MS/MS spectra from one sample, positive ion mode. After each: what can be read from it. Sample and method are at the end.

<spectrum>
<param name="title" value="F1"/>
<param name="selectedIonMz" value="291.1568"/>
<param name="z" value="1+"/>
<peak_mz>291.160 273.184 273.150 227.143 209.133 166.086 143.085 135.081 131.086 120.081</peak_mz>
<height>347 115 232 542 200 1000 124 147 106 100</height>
<annotation>"C17H23O4+ precursor" "" "C17H21O3+ loss of H2O" "C16H19O+ loss of CH2O2 + H2O" "C16H17+ loss of CH6O4" "" "C11H11+" "C9H11O+" "C10H11+" ""</annotation>
</spectrum>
Best ion formula, uncertain: C17H23O4+. Estimated probability 0.80. It comes off at 3.0 min.

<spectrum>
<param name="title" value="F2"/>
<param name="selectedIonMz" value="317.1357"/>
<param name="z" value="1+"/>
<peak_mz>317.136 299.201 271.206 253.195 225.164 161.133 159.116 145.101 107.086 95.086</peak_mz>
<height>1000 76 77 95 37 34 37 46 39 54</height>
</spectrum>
Small ions: 161.133 C12H17+, 145.101 C11H13+, 107.086 C8H11+, 95.086 C7H11+. It comes off at 3.0 min.

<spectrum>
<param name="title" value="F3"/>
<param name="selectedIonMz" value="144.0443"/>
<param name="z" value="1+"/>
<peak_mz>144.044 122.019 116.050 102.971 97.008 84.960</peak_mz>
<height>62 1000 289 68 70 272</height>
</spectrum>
Best ion formula, uncertain: C9H6NO+. This scan alone may not settle the call. Much of the strong signal is not assigned to this ion. It comes off at 3.1 min.

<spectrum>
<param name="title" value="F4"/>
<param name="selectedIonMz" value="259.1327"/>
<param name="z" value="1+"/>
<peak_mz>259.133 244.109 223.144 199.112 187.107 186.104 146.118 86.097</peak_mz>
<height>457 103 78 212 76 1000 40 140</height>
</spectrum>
Neutral losses: C2H4O2 to 199.112. Small ions: 86.097 C5H12N+. It comes off at 3.1 min.

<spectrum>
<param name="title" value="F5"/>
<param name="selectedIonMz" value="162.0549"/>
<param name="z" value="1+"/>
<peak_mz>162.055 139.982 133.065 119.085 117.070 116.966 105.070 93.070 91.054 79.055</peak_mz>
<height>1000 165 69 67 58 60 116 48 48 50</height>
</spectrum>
Best ion formula, uncertain: C9H8NO2+. It comes off at 3.1 min.

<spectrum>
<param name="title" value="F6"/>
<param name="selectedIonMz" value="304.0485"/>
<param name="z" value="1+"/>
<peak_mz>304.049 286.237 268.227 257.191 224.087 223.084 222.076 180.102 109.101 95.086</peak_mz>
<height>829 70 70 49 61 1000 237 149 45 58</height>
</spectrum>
Formula candidates: C11H14NO7S+ (71% of fragment height). The first would be C11H13NO7S as [M+H]+. If C11H14NO7S+: main product ions: 222.076 C11H12NO4+, 180.102 C10H14NO2+, 109.101 C8H13+, 95.086 C7H11+. It comes off at 3.1 min.

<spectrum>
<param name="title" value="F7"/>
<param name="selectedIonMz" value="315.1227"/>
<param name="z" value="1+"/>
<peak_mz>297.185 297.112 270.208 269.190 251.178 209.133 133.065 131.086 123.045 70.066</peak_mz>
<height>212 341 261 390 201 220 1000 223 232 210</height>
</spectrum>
Neutral losses: H2O to 297.112. Small ions: 131.086 C10H11+, 123.045 C7H7O2+. It comes off at 3.1 min.

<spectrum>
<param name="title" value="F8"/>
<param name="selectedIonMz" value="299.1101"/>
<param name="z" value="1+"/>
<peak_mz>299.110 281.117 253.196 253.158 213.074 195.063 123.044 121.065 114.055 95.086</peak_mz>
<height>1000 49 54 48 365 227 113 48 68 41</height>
<annotation>"C12H20NaO7+ precursor" "" "" "" "C8H14NaO5+ loss of C4H6O2" "C8H12NaO4+" "C7H7O2+" "C8H9O+" "" "C7H11+"</annotation>
</spectrum>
Tentatively 3R-[3R-(3R-Hydroxybutyryloxy)-butyryloxy)buteric acid, CC(O)CC(=O)OC(C)CC(=O)OC(C)CC(=O)O (C12H20O7, [M+Na]+). This scan alone may not settle the call. Estimated probability 0.52. It comes off at 3.1 min.
Possible structures for C12H20O7 [M+Na]+ (probability): 3R-[3R-(3R-Hydroxybutyryloxy)-butyryloxy)buteric acid, CC(O)CC(=O)OC(C)CC(=O)OC(C)CC(=O)O 0.52; 2-[3-(4-hydroxybutanoyloxy)butanoyloxy]butanoic acid, CCC(OC(=O)CC(C)OC(=O)CCCO)C(=O)O 0.03; not listed 0.45

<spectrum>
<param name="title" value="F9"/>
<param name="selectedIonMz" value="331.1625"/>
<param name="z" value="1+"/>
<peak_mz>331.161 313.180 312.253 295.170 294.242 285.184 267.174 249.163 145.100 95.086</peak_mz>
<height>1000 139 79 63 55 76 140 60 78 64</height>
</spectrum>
Small ions: 95.086 C7H11+. It comes off at 3.1 min.

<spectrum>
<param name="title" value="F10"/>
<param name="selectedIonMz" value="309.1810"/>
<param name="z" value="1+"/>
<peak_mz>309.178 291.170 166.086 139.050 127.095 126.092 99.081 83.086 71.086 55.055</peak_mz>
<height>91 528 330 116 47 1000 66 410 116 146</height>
<annotation>"C16H25N2O4+ precursor" "C16H23N2O3+ loss of H2O" "C9H12NO2+" "C6H7N2O2+" "" "C7H12NO+" "C6H11O+" "C6H11+" "C5H11+" "C4H7+"</annotation>
</spectrum>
Best ion formula, uncertain: C16H25N2O4+. The call may need more than this one scan. Estimated probability 0.51. It comes off at 3.1 min.

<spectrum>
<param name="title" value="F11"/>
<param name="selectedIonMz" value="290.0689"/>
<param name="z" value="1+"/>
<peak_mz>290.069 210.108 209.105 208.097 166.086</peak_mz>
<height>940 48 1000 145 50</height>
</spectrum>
Formula candidates: C11H16NO6S+ (83% of fragment height). The first would be C11H15NO6S as [M+H]+. If C11H16NO6S+: peaks explained: 208.097 C11H14NO3+, 166.086 C9H12NO2+. It comes off at 3.1 min.

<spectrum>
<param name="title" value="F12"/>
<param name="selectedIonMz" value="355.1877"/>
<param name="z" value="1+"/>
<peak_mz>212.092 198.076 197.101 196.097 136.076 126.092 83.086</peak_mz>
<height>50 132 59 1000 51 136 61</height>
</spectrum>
Best ion formula, uncertain: C20H28NaO4+. This ion alone may not settle the call. Much of the strong signal is not assigned to this ion. It comes off at 3.1 min.

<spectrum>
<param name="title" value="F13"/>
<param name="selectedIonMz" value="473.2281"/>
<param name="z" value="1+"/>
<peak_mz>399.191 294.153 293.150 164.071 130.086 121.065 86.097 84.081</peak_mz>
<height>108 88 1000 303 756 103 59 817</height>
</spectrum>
Small ions: 130.086 C6H12NO2+, 121.065 C8H9O+, 86.097 C5H12N+, 84.081 C5H10N+. It comes off at 3.2 min.

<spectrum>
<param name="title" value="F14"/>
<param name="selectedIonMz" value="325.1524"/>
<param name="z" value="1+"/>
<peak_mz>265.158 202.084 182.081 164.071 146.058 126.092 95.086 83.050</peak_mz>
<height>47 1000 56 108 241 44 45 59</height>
<annotation>"" "C10H13NNaO2+" "C9H12NO3+" "C9H10NO2+" "C7H9NNaO+" "C7H12NO+" "C7H11+" "C5H7O+"</annotation>
</spectrum>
Best ion formula, uncertain: C17H22N2NaO3+. This scan alone may not settle the call. Estimated probability 0.73. It comes off at 3.2 min.

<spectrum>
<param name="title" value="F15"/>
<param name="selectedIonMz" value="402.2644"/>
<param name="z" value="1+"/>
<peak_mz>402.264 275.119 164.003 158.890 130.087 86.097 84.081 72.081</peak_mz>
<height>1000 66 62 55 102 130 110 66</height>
<annotation>"C24H36NO4+ precursor" "" "" "" "C6H12NO2+" "C5H12N+" "C5H10N+" "C4H10N+"</annotation>
</spectrum>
Best ion formula, uncertain: C24H36NO4+. This scan alone may not settle the call. Estimated probability 0.85. It comes off at 3.2 min.
Possible structures (probability): Aspochalasin E, CC1=CC2C=C(C)C(C)C3C(CC(C)C)NC(=O)C23C(=O)CC(O)C(O)C(O)CC1 as [M+H-H2O]+ 0.12; Aspochalasin S, CC1=CC2C=C(C)C(C)C3C(CC(C)C)NC(=O)C23C(=O)CC(O)C(=O)CCC1 as [M+H]+ 0.08; Flavipesine A, C=C1CCC(O)C23CCC(O)(O2)C24C(=O)NC(CC(C)C)C2C(C)C(C)=CC4C13 as [M+H]+ 0.04; not listed 0.76

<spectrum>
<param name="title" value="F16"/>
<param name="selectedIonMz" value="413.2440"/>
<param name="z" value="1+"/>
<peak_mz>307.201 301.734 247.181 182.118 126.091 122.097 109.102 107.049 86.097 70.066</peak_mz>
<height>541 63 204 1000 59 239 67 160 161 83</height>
<annotation>"C17H27N2O3+" "" "C15H23N2O+" "C10H16NO2+" "C7H12NO+" "C8H12N+" "C8H13+" "C7H7O+" "C5H12N+" "C4H8N+"</annotation>
</spectrum>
Best ion formula, uncertain: C24H33N2O4+. Estimated probability 0.79. It comes off at 3.2 min.

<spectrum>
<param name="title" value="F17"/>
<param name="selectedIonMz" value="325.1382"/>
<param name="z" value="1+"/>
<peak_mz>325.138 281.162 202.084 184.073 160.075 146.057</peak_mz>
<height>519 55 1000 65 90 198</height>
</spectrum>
Formula candidates: C15H21N2O6+ (66% of fragment height). It comes off at 3.2 min.

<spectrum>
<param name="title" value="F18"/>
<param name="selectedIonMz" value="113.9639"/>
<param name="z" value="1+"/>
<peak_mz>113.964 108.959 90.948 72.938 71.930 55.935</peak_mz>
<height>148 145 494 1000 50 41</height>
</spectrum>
Reads as iron adduct ion (FeC2H4NO+). Estimated probability 0.97. It comes off at 3.2 min.

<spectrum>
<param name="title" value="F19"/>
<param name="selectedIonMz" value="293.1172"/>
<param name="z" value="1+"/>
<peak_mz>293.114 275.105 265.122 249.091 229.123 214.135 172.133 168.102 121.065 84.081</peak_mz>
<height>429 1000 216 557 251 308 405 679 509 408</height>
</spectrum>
Neutral losses: CO to 265.122. Small ions: 172.133 C9H18NO2+, 121.065 C8H9O+, 84.081 C5H10N+. It comes off at 3.2 min.

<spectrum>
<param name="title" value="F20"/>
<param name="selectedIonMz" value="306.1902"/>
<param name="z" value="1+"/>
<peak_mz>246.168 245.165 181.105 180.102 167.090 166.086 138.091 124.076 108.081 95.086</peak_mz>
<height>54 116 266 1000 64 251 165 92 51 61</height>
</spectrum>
Best ion formula, uncertain: C17H25N2O3+. The selected precursor is its M+1 isotope peak. Estimated probability 0.63. It comes off at 3.2 min.

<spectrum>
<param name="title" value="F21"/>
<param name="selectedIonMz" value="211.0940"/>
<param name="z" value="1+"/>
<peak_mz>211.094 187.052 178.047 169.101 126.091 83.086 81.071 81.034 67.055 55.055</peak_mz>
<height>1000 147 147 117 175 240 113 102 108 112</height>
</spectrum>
Best ion formula, uncertain: C9H16NaO4+. This scan alone may not settle the call. It comes off at 3.2 min.

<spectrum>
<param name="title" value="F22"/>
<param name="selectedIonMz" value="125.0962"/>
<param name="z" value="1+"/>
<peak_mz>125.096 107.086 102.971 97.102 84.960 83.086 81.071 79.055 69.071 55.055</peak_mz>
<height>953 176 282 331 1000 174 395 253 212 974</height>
<annotation>"C8H13O+ precursor" "C8H11+ loss of H2O" "" "C7H13+ loss of CO" "" "C6H11+ loss of C2H2O" "C6H9+ loss of C2H4O" "C6H7+ loss of C2H6O" "C5H9+ loss of C3H4O" "C4H7+ loss of C4H6O"</annotation>
</spectrum>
C8H13O+; most likely C8H12O as [M+H]+. No structure assigned. Estimated probability 0.78. It comes off at 3.2 min.

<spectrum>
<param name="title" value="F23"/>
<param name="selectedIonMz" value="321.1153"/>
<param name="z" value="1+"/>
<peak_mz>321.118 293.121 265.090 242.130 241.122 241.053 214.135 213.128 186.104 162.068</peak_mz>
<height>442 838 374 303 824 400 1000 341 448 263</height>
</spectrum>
Formula candidates: C17H21O4S+ (69% of fragment height). The first would be C17H20O4S as [M+H]+. If C17H21O4S+: fragments: 293.121 C16H21O3S+, 265.090 C14H17O3S+, 241.122 C16H17O2+, 241.053 C11H13O4S+, 213.128 C15H17O+. Neutral losses: CO to 293.121. It comes off at 3.2 min.

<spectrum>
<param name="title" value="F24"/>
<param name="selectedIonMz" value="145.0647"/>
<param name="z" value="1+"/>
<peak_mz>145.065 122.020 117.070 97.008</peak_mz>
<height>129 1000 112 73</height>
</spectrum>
The ion is C10H9O+. This scan alone may not settle the call. Much of the strong signal is not assigned to this ion. It comes off at 3.3 min.

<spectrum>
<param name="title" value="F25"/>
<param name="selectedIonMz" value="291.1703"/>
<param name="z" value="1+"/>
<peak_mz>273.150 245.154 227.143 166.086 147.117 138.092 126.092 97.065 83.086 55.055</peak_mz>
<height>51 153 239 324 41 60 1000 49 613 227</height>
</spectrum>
Formula candidates: C16H23N2O3+ (78% of fragment height). The first would be C16H22N2O3 as [M+H]+. If C16H23N2O3+: assigned ions: 166.086 C9H12NO2+, 147.117 C11H15+, 138.092 C8H12NO+, 126.092 C7H12NO+, 97.065 C6H9O+, 83.086 C6H11+, 55.055 C4H7+. It comes off at 3.3 min.

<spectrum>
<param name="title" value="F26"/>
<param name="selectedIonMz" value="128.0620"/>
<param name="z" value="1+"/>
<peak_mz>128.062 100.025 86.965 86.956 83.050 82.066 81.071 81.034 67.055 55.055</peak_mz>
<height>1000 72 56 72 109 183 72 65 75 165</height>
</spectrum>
Small ions: 67.055 C5H7+. It comes off at 3.3 min.

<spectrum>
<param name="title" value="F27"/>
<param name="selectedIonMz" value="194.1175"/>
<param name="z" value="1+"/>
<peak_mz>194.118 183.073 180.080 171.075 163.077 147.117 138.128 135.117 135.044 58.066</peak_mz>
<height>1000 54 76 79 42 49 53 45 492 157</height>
<annotation>"C11H16NO2+ precursor" "" "" "" "" "" "C9H16N+ loss of C2O2" "C10H15+ loss of CHNO2" "C8H7O2+ loss of C3H9N" "C3H8N+"</annotation>
</spectrum>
C11H16NO2+; most likely C11H15NO2 as [M+H]+. No structure assigned. Estimated probability 0.79. It comes off at 3.3 min.

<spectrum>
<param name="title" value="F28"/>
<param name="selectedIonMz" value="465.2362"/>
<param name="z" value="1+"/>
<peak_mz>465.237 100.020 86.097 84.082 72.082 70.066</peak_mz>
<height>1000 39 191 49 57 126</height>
<annotation>"C25H34N2NaO5+ precursor" "" "C5H12N+" "C5H10N+" "C4H10N+" "C4H8N+"</annotation>
</spectrum>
C25H34N2NaO5+; most likely C25H34N2O5 as [M+Na]+. No structure assigned. This ion alone may not settle the call. Estimated probability 0.70. It comes off at 3.3 min.

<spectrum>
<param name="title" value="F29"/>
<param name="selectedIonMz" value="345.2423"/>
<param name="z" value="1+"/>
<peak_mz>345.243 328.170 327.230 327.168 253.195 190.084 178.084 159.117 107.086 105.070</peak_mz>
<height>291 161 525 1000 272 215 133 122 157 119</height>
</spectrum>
Small ions: 159.117 C12H15+, 107.086 C8H11+, 105.070 C8H9+. It comes off at 3.3 min.

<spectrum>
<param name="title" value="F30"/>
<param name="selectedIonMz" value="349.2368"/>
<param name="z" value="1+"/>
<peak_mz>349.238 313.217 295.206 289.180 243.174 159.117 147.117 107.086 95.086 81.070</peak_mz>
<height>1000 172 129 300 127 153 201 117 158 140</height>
<annotation>"C21H33O4+ precursor" "C21H29O2+ loss of 2 H2O" "C21H27O+ loss of 3 H2O" "C18H25O3+ loss of C3H8O" "" "C12H15+" "C11H15+" "C8H11+" "C7H11+" "C6H9+"</annotation>
</spectrum>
Tentatively Alfadolone, CC12CC(=O)C3C(CCC4CC(O)CCC43C)C1CCC2C(=O)CO (C21H32O4, [M+H]+). Estimated probability 0.50. It comes off at 3.3 min.
Possible structures for C21H32O4 [M+H]+ (probability): Alfadolone, CC12CC(=O)C3C(CCC4CC(O)CCC43C)C1CCC2C(=O)CO 0.50; CC(=O)C1(O)CCC2C3CCC4CC(O)CCC4(C)C3C(=O)CC21C 0.10; CC(=O)C1CCC2C3CCC4CC(O)C(O)CC4(C)C3C(=O)CC12C 0.08; CC(=O)C1(O)CCC2C3CC(=O)C4CC(O)CCC4(C)C3CCC21C 0.05; CC1(O)OC2OC3CC24C(CCC14)C1CCC2CC(O)CCC2(C)C31 0.04; not listed 0.23

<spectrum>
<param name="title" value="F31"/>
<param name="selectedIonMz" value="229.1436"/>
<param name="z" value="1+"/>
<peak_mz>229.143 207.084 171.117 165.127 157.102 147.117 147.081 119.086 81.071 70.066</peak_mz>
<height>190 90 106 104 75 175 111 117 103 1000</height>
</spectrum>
Neutral losses: CH2O2 + H2O to 165.127. Small ions: 165.127 C11H17O+, 81.071 C6H9+. It comes off at 3.3 min.

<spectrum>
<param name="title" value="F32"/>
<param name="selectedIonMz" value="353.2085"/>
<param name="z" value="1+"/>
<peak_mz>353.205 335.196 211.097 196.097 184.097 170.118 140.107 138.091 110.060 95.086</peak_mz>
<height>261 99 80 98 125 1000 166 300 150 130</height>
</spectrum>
The ion is C21H30NaO3+. This ion alone may not settle the call. Much of the strong signal is not assigned to this ion. It comes off at 3.3 min.

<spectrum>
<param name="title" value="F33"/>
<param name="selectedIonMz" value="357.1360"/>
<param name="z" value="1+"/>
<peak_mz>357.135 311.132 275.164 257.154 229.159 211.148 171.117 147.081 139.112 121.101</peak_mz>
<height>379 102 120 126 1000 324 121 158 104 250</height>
<annotation>"C17H25O6S+ precursor" "C16H23O4S+ loss of CH2O2" "C17H23O3+ loss of H2O3S" "C17H21O2+ loss of H4O4S" "C16H21O+" "C16H19+" "C13H15+" "C10H11O+" "C9H15O+" "C9H13+"</annotation>
</spectrum>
C17H25O6S+; most likely C17H24O6S as [M+H]+. No structure assigned. Estimated probability 0.72. It comes off at 3.3 min.

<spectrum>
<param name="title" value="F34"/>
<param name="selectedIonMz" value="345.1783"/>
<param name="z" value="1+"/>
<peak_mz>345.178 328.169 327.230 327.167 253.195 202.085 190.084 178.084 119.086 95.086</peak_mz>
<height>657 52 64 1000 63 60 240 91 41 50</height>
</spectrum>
Formula candidates: C17H26N2NaO4+ (62% of fragment height). It comes off at 3.3 min.

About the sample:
Organism: Rattus norvegicus
Instrument: Q Exactive
Preparation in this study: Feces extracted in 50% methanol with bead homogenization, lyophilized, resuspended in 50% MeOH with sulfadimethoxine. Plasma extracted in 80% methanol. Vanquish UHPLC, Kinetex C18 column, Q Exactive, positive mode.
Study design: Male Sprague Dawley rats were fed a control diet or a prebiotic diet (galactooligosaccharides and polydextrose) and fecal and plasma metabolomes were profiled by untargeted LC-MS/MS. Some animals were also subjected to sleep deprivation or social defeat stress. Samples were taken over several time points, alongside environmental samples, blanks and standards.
Strain: Sprague Dawley
Material: feces
Time: time point 2
Extract: methanol-water methanol-water (1:1)
Treatment: control diet
Latitude and longitude as deposited: 42.06 N, 87.67 W
Method: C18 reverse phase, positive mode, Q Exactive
Study: ONR Primary - Stool and Plasma
